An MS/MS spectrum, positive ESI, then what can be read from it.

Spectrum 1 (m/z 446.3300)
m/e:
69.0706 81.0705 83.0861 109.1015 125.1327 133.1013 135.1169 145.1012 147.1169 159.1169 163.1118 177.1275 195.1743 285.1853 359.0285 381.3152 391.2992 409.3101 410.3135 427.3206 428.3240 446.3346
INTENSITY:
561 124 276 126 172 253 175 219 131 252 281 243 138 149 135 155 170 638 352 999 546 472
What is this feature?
Low-mass fragments fit 159.1169 C12H15+, 147.1169 C11H15+, 145.1012 C11H13+, 135.1169 C10H15+, 133.1013 C10H13+, 125.1327 C9H17+, 109.1015 C8H13+, 83.0861 C6H11+, 81.0705 C6H9+, 69.0706 C5H9+. Retention time: 3185 s.

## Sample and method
Organism: Aspergillus nidulans
MS platform: Q Exactive
Preparation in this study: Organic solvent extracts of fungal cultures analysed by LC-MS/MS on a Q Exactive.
Study design: Aspergillus nidulans wild type is compared with a strain in which the histone deacetylase RpdA is knocked down, to see how HDAC loss changes the secondary metabolome. Three biological replicates of each strain were extracted with organic solvent.
Strain: FGSC A4
Extract: organic solvent extract
Genotype: wild type
Title: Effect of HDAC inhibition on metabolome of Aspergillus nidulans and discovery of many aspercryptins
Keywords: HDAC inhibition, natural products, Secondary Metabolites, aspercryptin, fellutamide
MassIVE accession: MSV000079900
